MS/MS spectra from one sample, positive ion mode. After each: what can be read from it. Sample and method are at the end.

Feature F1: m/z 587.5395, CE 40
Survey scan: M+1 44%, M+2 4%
55.055 933 C4H7+
59.061 504
67.055 496 C5H7+
69.071 999 C5H9+
81.070 654 C6H9+
83.086 565 C6H11+
88.113 573
95.086 392 C7H11+
97.101 662 C7H13+
587.539 932 C39H71O3+ (precursor)
Best ion formula, uncertain: C39H71O3+. This ion alone may not settle the call. (p = 0.69). It comes off at 993 s.

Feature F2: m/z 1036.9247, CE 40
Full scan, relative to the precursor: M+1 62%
74.097 205 C4H12N+
85.102 232 C6H13+
88.113 63 C5H14N+
102.128 999 C6H16N+
184.073 26
Best ion formula, uncertain: C65H123NNaO6+. This ion alone may not settle the call. (p = 0.56). It comes off at 989 s.

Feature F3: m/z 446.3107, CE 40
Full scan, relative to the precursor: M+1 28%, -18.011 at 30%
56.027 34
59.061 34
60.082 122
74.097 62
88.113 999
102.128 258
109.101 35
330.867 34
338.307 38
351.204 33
Formula candidates: C23H44NO7+ (73% of fragment height). Assuming C23H44NO7+: peaks explained: 102.128 C6H16N+, 88.113 C5H14N+, 74.097 C4H12N+, 60.082 C3H10N+. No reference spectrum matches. It comes off at 995 s.

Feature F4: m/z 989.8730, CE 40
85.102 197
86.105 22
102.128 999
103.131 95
Best ion formula, uncertain: C65H114NO5+. What was isolated is the M+1 isotope of that ion. (p = 0.79) The spectrum may be mixed. It comes off at 997 s.

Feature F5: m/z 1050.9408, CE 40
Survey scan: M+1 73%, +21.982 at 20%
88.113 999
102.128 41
Best ion formula, uncertain: C68H124NO6+. (p = 0.55). It comes off at 990 s.

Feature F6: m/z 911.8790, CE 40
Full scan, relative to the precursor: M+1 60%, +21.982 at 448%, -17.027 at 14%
67.055 789 C5H7+
71.086 931 C5H11+
79.055 492 C6H7+
81.070 756 C6H9+
83.086 553 C6H11+
88.113 999 C5H14N+
91.055 560 C7H7+
307.990 477
564.540 848
626.508 546
Best ion formula, uncertain: C56H115N2O6+. This ion alone may not settle the call. (p = 0.59). It comes off at 990 s.

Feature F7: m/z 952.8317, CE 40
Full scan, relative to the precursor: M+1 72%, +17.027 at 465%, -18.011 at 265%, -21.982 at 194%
67.055 548 C5H7+
69.071 230 C5H9+
71.086 285 C5H11+
81.070 436 C6H9+
85.102 267 C6H13+
88.113 230
91.055 296 C7H7+
95.086 366 C7H11+
607.563 999
651.537 394 C43H71O4+
Composition C61H110NO6+; not identified further. (p = 1.00). It comes off at 992 s.

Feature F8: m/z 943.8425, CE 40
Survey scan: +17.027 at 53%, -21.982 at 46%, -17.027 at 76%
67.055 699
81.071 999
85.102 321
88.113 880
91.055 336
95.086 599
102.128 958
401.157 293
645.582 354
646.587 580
By mass alone: 102.128 C6H16N+, 95.086 C7H11+, 91.055 C7H7+, 88.113 C5H14N+, 85.102 C6H13+, 81.071 C6H9+, 67.055 C5H7+. No formula scored well. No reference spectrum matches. It comes off at 986 s.

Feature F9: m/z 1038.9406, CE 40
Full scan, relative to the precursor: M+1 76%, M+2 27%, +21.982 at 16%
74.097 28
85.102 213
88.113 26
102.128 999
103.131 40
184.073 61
By mass alone: 102.128 C6H16N+, 85.102 C6H13+. No formula scored well. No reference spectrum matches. It comes off at 988 s.

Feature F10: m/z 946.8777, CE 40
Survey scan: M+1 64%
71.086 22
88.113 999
Best ion formula, uncertain: C60H116NO6+. (p = 0.88). It comes off at 985 s.

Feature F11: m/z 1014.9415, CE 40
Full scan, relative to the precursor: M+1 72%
85.102 191 C6H13+
102.128 999
Best ion formula, uncertain: C65H124NO6+. (p = 0.85). It comes off at 996 s.

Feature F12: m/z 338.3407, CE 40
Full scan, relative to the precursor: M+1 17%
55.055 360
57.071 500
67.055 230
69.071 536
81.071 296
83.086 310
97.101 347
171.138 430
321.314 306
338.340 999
By mass alone: 97.101 C7H13+, 83.086 C6H11+, 81.071 C6H9+, 69.071 C5H9+, 67.055 C5H7+, 57.071 C4H9+, 55.055 C4H7+. No formula scored well. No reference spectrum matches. It comes off at 995 s.

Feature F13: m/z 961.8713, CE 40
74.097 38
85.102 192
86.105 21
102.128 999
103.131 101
By mass alone: 102.128 C6H16N+, 85.102 C6H13+. No formula scored well. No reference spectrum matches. The spectrum may be mixed. It comes off at 984 s.

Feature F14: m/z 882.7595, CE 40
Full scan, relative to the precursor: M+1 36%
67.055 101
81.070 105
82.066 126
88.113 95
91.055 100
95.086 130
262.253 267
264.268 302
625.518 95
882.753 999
Best ion formula, uncertain: C55H102NaO6+. What was isolated is the M+1 isotope of that ion. It comes off at 986 s.

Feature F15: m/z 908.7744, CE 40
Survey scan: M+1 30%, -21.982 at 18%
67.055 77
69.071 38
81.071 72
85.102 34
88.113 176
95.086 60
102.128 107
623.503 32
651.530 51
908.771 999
Composition C57H104NaO6+; not identified further. What was isolated is the M+1 isotope of that ion. (p = 0.96). It comes off at 986 s.

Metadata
Species: Mus musculus
MS platform: Thermo Q Exactive Plus Orbitrap
Study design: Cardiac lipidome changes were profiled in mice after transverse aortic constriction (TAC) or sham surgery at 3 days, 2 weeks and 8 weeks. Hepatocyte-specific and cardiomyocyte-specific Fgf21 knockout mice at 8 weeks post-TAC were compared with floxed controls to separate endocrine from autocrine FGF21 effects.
Time: 2 weeks post-surgery
Genotype: Fgf21 floxed control (wild type)
Material: heart
Method: positive ion mode, reversed phase C18
Treatment: transverse aortic constriction
Data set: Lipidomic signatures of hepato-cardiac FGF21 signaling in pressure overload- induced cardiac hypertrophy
